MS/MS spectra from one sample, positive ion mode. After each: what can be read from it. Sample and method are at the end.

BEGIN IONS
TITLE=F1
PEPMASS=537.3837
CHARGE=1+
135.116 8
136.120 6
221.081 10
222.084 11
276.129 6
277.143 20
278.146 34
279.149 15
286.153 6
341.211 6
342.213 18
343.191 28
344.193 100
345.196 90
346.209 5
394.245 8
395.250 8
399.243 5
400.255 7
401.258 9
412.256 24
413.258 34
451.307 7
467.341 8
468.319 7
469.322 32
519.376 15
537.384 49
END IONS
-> Mass differences fit C5H8 to 469.322. Low-mass fragments fit 135.116 C10H15+. No confident formula. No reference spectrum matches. Retention 724 s.

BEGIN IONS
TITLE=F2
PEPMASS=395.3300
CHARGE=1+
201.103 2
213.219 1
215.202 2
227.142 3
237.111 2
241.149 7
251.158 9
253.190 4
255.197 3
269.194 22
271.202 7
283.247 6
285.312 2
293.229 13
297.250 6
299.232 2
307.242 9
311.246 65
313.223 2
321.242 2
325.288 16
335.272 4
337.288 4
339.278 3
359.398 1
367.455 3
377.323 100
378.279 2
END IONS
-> Composition C28H43O+; not identified further. This scan alone may not settle the call. Retention 724 s.

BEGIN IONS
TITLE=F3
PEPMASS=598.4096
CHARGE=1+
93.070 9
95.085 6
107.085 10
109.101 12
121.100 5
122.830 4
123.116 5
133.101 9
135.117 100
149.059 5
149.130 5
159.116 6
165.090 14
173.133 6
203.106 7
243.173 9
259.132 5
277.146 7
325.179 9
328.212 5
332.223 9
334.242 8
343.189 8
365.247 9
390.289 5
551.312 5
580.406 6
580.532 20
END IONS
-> Low-mass fragments fit 159.116 C12H15+, 135.117 C10H15+, 133.101 C10H13+, 109.101 C8H13+, 107.085 C8H11+, 95.085 C7H11+, 93.070 C7H9+. No confident formula. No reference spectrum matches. Retention 725 s.

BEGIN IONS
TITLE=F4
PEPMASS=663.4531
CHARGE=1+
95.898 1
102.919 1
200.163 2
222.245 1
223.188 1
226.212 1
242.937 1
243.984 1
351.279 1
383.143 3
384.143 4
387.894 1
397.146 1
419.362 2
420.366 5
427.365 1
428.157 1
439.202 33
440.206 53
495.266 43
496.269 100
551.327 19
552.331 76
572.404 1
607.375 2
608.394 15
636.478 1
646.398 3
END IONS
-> Composition C42H64O4P+; not identified further. Retention 727 s.

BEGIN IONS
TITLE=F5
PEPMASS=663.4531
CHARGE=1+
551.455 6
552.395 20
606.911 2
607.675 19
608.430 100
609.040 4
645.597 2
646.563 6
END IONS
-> Composition C42H64O4P+; not identified further. This scan alone may not settle the call. Retention 728 s.

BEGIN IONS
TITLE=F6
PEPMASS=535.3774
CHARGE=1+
109.101 4 C8H13+
123.117 5 C9H15+
135.117 6 C10H15+
195.065 3
203.070 4
209.080 3
219.101 6 C13H15O3+
221.081 21 C12H13O4+
223.096 4
259.133 2
273.148 2
275.128 6 C16H19O4+
275.163 2
277.143 42 C16H21O4+
285.148 9 C18H21O3+
325.179 3
331.190 3
341.211 19 C22H29O3+
343.190 100 C21H27O4+
345.206 4
393.242 5 C26H33O3+
397.237 5 C25H33O4+
399.253 8 C25H35O4+
411.253 18 C26H35O4+
449.304 3
467.315 12 C30H43O4+
517.366 2
535.377 5 C35H51O4+ precursor
END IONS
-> Ion formula probably C35H51O4+. Class: Prenol lipids. (p = 0.76). Retention 728 s.

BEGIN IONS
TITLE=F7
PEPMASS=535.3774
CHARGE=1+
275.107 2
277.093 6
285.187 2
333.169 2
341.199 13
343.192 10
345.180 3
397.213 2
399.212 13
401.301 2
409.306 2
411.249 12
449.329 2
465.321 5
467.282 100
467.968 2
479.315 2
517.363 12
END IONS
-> Ion formula probably C35H51O4+. This scan alone may not settle the call. Some main peaks are unassigned, so the spectrum may be mixed. Retention 729 s.

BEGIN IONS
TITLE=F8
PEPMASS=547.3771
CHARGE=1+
133.101 4
209.081 3
215.179 2
219.101 2
235.096 15 C13H15O4+
283.133 6 C18H19O3+
283.241 3
289.143 7 C17H21O4+
291.159 36 C17H23O4+
327.195 2
339.195 31 C22H27O3+
343.190 2
355.190 100 C22H27O4+
359.222 2
363.197 2
367.190 2
393.241 2
395.257 3
405.242 6 C27H33O3+
407.258 3
409.237 4
411.252 21 C26H35O4+
423.253 23 C27H35O4+
461.304 4
463.320 6 C31H43O3+
479.315 36 C31H43O4+
529.367 4 C36H49O3+
547.378 7 C36H51O4+ precursor
END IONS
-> Ion formula probably C36H51O4+. Another ion of the same compound would help confirm this. (p = 0.67). Retention 729 s.

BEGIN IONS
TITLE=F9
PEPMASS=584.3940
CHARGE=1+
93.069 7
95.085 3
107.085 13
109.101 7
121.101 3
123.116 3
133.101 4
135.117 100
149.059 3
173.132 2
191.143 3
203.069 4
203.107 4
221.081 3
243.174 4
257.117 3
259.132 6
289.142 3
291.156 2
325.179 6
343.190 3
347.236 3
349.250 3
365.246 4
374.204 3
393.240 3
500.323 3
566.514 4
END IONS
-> Low-mass fragments fit 135.117 C10H15+, 109.101 C8H13+, 107.085 C8H11+, 93.069 C7H9+. Ranked ion formulas (unconfirmed): C35H54NO6+ (score 0.44, explains 96%). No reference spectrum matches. Retention 729 s.

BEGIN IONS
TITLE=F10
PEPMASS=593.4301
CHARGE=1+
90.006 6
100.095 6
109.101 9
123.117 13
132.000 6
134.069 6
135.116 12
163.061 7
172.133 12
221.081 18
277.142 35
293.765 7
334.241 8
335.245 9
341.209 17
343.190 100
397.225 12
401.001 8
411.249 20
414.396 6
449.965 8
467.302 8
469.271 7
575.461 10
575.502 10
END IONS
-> Low-mass fragments fit 172.133 C9H18NO2+, 135.116 C10H15+, 123.117 C9H15+, 109.101 C8H13+. Ranked ion formulas (unconfirmed): C37H57N2O4+ (score 0.23, explains 67%). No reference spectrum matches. Retention 731 s.

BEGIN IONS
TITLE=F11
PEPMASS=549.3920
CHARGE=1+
109.101 4
123.116 3
135.117 7 C10H15+
209.081 3
219.101 5 C13H15O3+
235.096 12 C13H15O4+
237.113 3
275.163 3
285.148 9 C18H21O3+
289.143 5 C17H21O4+
291.159 38 C17H23O4+
341.211 23 C22H29O3+
345.205 3
355.192 4
356.194 6
357.205 100 C22H29O4+
359.222 4 C22H31O4+
365.211 3
407.257 5 C27H35O3+
409.272 3
411.252 5 C26H35O4+
413.266 8 C26H37O4+
425.268 22 C27H37O4+
463.320 4
465.336 5 C31H45O3+
481.331 17 C31H45O4+
531.384 4
549.395 10 C36H53O4+ precursor
END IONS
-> Ion formula probably C36H53O4+. Class: Prenol lipids. (p = 0.79). Retention 731 s.

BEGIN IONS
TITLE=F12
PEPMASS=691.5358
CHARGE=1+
132.102 8 C6H14NO2+
154.159 1
155.118 2
173.127 1
199.180 34 C11H23N2O+
200.164 7 C11H22NO2+
227.175 16 C12H23N2O2+
245.186 41 C12H25N2O3+
296.195 1
313.249 2
334.273 8 C21H36NO2+
352.284 6 C21H38NO3+
391.367 1
401.355 1
419.362 98 C26H47N2O2+
427.290 1
447.357 100 C27H47N2O3+
464.383 4
465.368 6 C27H49N2O4+
514.438 1
532.449 2
578.441 1
END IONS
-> Ion formula probably C39H71N4O6+. (p = 0.54). Retention 732 s.

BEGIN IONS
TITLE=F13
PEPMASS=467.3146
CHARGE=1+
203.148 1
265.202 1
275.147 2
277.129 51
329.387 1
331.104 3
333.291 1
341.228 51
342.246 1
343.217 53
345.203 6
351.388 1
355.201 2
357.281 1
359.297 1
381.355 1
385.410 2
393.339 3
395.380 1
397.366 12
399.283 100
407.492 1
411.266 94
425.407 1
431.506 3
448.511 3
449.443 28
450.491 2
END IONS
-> Ion formula probably C30H43O4+. This scan alone may not settle the call. Some main peaks are unassigned, so the spectrum may be mixed. Retention 733 s.

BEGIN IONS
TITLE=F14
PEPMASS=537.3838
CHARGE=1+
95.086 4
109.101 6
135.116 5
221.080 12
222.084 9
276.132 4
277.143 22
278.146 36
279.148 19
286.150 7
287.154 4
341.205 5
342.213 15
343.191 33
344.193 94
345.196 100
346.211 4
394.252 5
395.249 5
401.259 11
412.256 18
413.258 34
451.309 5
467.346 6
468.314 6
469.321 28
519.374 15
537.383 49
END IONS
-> Mass differences fit H2O to 519.374, C5H8 to 469.321. Low-mass fragments fit 135.116 C10H15+, 109.101 C8H13+. No confident formula. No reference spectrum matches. Retention 733 s.

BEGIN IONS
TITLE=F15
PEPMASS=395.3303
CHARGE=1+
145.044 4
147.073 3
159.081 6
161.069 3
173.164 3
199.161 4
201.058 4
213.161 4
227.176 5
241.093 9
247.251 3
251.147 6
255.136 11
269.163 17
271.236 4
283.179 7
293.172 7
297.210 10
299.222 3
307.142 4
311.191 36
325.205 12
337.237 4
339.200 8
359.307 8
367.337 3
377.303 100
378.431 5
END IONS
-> Ion formula probably C28H43O+. This scan alone may not settle the call. Some main peaks are unassigned, so the spectrum may be mixed. Retention 735 s.

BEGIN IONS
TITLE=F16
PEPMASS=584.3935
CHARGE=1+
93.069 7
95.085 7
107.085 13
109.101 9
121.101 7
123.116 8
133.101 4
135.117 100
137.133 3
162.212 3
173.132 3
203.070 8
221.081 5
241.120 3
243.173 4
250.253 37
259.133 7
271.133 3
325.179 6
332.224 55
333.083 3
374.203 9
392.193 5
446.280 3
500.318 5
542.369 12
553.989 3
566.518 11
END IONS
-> Low-mass fragments fit 135.117 C10H15+, 123.116 C9H15+, 121.101 C9H13+, 109.101 C8H13+, 107.085 C8H11+, 95.085 C7H11+, 93.069 C7H9+. No confident formula. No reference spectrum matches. Retention 739 s.

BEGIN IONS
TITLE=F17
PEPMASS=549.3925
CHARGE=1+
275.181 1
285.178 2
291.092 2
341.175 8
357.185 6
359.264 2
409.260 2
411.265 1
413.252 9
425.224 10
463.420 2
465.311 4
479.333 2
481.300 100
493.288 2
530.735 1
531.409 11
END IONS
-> Ion formula probably C36H53O4+. This scan alone may not settle the call. Some main peaks are unassigned, so the spectrum may be mixed. Retention 740 s.

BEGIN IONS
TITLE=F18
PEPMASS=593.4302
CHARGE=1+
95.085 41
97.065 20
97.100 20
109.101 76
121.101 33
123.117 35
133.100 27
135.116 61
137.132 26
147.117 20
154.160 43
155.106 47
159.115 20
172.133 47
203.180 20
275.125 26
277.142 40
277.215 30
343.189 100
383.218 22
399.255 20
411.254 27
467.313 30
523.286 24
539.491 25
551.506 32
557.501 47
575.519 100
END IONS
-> Low-mass fragments fit 172.133 C9H18NO2+, 155.106 C9H15O2+, 137.132 C10H17+, 135.116 C10H15+, 133.100 C10H13+, 123.117 C9H15+, 121.101 C9H13+, 109.101 C8H13+, 97.100 C7H13+, 97.065 C6H9O+, 95.085 C7H11+. No confident formula. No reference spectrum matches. Retention 740 s.

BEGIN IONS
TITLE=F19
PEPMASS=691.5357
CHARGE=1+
95.085 1
109.101 1
132.102 7 C6H14NO2+
150.077 5
155.117 3
199.180 31 C11H23N2O+
200.164 4 C11H22NO2+
227.175 14 C12H23N2O2+
245.186 36 C12H25N2O3+
290.283 1
313.249 1
314.207 1
324.288 1
334.274 7 C21H36NO2+
352.285 6 C21H38NO3+
385.358 1
401.352 1
419.363 100 C26H47N2O2+
433.380 1
447.358 90 C27H47N2O3+
461.371 1
464.384 3
465.368 6 C27H49N2O4+
532.447 3
550.447 1
560.444 1
673.581 2
691.537 3 C39H71N4O6+ precursor
END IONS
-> Ion formula probably C39H71N4O6+. (p = 0.54). Retention 741 s.

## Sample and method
Source given for the study: soil microbial community
Acquired on: LTQ Orbitrap Velos Pro
Sample metadata: material: arid grassland soil; method: LC-MS/MS positive mode, reversed-phase lipidomics; time: 180 min after wet-up; treatment: rewetting with water to 19% gravimetric water
Data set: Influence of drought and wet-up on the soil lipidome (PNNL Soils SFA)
Keywords: soil lipidomics, drought, wet-up
